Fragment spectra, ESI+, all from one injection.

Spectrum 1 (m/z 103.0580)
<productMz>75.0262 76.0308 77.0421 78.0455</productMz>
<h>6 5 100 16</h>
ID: Likely formula C5H10S ([M+H]+, ion C5H11S+). RT = 51 s.
Peak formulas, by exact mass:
- 77.0421: C3H9S+
- 75.0262: C3H7S+
Structure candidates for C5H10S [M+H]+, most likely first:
- Cyclopentanethiol, SC1CCCC1: 0.22
- C#CS(C)(C)C: 0.03
- not listed: 0.75

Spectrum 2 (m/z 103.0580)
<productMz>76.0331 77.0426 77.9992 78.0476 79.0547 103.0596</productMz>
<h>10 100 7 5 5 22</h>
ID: Likely formula C5H10S ([M+H]+, ion C5H11S+). RT = 50 s.
Peak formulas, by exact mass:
- 77.0426: C3H9S+
Structure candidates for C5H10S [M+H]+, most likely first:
- pent-4-ene-1-thiol, C=CCCCS: 0.22
- 2,3-dimethylthietane, CC1CSC1C: 0.09
- Cyclopentanethiol, SC1CCCC1: 0.08
- not listed: 0.61

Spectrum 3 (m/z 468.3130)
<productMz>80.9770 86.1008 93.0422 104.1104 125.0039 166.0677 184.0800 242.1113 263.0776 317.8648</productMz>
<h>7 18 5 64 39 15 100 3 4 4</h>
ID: Best ion formula, uncertain: C22H47NO7P+. This scan alone may not settle the call. RT = 185 s

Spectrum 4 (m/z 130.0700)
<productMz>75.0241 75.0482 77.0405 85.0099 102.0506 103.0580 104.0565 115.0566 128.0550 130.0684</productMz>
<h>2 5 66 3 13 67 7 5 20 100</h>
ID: Best ion formula, uncertain: C6H12NS+. This scan alone may not settle the call. RT = 89 s

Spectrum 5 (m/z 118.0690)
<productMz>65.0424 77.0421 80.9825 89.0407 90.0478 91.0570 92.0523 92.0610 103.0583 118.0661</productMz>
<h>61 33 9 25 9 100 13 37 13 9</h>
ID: Best ion formula, uncertain: C5H12NS+. This scan alone may not settle the call. RT = 80 s.
Peak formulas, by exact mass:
- 92.0523: C3H10NS+
- 91.0570: C4H11S+
- 77.0421: C3H9S+

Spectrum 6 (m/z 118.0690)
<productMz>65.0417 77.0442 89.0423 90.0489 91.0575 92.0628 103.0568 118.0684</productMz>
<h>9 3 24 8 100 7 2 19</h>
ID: Best ion formula, uncertain: C5H12NS+. This scan alone may not settle the call. RT = 77 s.
Peak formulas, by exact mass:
- 118.0684: precursor
- 91.0575: C4H11S+
- 89.0423: C4H9S+

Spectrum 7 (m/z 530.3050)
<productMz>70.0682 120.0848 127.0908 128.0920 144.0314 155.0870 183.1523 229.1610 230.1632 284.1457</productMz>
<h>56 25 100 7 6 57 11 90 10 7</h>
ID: The ion is C27H40N5O6+. This scan alone may not settle the call. Much of the strong signal is not assigned to this ion. RT = 44 s

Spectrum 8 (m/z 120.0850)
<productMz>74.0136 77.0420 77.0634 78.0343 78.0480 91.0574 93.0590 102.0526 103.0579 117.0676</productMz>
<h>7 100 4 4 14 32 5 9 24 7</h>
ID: Best ion formula, uncertain: C5H14NS+. The call may need more than this one scan. RT = 129 s.
Peak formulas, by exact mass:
- 103.0579: C5H11S+
- 91.0574: C4H11S+
- 77.0420: C3H9S+

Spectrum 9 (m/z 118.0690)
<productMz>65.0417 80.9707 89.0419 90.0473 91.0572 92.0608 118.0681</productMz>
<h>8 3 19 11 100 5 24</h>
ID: Best ion formula, uncertain: C5H12NS+. This scan alone may not settle the call. RT = 75 s.
Peak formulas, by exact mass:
- 118.0681: precursor
- 91.0572: C4H11S+
- 89.0419: C4H9S+

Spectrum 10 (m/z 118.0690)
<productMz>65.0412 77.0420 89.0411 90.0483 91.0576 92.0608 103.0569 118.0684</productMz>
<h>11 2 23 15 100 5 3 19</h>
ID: Best ion formula, uncertain: C5H12NS+. This scan alone may not settle the call. RT = 75 s.
Peak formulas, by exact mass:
- 118.0684: precursor
- 91.0576: C4H11S+
- 89.0411: C4H9S+

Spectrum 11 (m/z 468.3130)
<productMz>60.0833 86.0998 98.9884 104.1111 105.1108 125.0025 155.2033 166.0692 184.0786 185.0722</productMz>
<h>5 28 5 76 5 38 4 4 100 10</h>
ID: Best ion formula, uncertain: C22H47NO7P+. This scan alone may not settle the call. Much of the strong signal is not assigned to this ion. RT = 185 s

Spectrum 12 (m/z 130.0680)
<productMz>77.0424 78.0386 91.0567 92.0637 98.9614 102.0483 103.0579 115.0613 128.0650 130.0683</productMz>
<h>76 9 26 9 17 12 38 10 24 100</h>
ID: Best ion formula, uncertain: C6H12NS+. RT = 97 s.
Peak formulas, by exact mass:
- 103.0579: C5H11S+
- 91.0567: C4H11S+
- 77.0424: C3H9S+

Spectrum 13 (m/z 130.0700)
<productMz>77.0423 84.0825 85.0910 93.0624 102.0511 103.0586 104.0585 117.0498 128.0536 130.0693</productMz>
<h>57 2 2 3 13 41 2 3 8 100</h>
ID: Best ion formula, uncertain: C6H12NS+. This scan alone may not settle the call. RT = 88 s

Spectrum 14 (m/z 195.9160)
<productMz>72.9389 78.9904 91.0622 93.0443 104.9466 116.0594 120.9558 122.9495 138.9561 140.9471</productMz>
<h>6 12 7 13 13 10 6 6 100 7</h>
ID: Reads as inorganic or metal-containing ion. This scan alone may not settle the call. RT = 190 s

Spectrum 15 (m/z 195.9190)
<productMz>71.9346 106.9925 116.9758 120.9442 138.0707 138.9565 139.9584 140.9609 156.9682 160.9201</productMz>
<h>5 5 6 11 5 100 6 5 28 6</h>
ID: Reads as inorganic or metal-containing ion. RT = 30 s

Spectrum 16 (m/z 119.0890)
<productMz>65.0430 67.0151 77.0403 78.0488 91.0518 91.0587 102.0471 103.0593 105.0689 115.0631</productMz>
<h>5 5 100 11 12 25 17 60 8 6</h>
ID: Likely formula C6H14S ([M+H]+, ion C6H15S+). Much of the strong signal is not assigned to this ion. RT = 202 s

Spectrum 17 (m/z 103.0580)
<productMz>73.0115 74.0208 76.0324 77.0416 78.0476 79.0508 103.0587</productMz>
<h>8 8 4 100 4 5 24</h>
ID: Likely formula C5H10S ([M+H]+, ion C5H11S+). RT = 44 s.
Peak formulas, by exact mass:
- 103.0587: precursor
- 77.0416: C3H9S+
- 73.0115: C3H5S+
Structure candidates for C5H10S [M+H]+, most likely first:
- Cyclopentanethiol, SC1CCCC1: 0.21
- not listed: 0.79

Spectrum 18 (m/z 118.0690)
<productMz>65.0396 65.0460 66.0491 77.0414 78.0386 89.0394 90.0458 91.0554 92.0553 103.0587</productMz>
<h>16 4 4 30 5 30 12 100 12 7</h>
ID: Best ion formula, uncertain: C5H12NS+. This scan alone may not settle the call. Much of the strong signal is not assigned to this ion. RT = 79 s

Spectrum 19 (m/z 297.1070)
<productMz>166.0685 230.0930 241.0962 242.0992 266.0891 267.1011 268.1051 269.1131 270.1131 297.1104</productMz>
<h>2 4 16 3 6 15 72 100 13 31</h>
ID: The ion is C20H13N2O+. This scan alone may not settle the call. RT = 216 s

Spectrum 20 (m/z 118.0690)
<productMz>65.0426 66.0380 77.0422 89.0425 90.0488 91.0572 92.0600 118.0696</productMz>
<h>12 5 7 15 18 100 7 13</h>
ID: Best ion formula, uncertain: C5H12NS+. This scan alone may not settle the call. RT = 78 s.
Peak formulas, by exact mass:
- 118.0696: precursor
- 91.0572: C4H11S+
- 89.0425: C4H9S+
- 77.0422: C3H9S+

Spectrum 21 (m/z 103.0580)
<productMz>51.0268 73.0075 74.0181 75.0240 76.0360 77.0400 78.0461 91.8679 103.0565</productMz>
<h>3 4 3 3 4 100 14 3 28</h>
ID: Likely formula C5H10S ([M+H]+, ion C5H11S+). Much of the strong signal is not assigned to this ion. RT = 45 s

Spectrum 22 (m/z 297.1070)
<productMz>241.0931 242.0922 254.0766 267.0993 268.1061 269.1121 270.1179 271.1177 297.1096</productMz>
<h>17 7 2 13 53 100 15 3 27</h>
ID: Best ion formula, uncertain: C20H13N2O+. This scan alone may not settle the call. RT = 216 s

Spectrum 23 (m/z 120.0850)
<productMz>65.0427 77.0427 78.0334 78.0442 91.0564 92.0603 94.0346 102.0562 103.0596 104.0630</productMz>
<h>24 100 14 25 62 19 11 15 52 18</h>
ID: The ion is C5H14NS+. This scan alone may not settle the call. RT = 69 s

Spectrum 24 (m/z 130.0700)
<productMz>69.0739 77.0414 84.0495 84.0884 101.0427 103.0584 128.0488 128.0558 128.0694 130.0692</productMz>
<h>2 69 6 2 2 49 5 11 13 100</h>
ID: Best ion formula, uncertain: C6H12NS+. This scan alone may not settle the call. RT = 87 s.
Peak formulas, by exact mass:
- 130.0692: precursor
- 103.0584: C5H11S+
- 77.0414: C3H9S+

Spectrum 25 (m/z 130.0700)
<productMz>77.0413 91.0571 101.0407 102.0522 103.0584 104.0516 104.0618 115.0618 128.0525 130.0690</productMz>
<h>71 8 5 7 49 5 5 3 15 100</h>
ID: Best ion formula, uncertain: C6H12NS+. This scan alone may not settle the call. RT = 94 s.
Peak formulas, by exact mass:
- 130.0690: precursor
- 103.0584: C5H11S+
- 91.0571: C4H11S+
- 77.0413: C3H9S+

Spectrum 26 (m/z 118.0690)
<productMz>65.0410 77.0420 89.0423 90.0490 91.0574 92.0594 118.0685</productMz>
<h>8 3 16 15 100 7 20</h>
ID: Best ion formula, uncertain: C5H12NS+. This scan alone may not settle the call. RT = 76 s.
Peak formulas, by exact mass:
- 118.0685: precursor
- 91.0574: C4H11S+
- 89.0423: C4H9S+

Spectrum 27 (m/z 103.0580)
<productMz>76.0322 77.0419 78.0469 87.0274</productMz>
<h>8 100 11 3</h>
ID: Likely formula C5H10S ([M+H]+, ion C5H11S+). RT = 43 s.
Peak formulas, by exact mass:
- 77.0419: C3H9S+
Structure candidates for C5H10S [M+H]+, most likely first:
- Cyclopentanethiol, SC1CCCC1: 0.22
- C#CS(C)(C)C: 0.03
- not listed: 0.75

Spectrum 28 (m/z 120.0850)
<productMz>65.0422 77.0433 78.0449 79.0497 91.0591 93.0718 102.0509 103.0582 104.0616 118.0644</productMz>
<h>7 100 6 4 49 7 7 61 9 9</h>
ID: The ion is C5H14NS+. RT = 127 s

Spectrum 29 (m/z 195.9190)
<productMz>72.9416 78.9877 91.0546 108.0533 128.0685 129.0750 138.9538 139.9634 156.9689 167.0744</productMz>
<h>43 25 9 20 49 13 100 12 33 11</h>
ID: Reads as inorganic or metal-containing ion. This scan alone may not settle the call. RT = 145 s

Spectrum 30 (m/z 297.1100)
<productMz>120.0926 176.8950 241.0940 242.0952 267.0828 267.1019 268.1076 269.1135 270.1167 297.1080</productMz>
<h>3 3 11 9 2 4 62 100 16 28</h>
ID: Best ion formula, uncertain: C17H17N2OS+. This scan alone may not settle the call. RT = 217 s
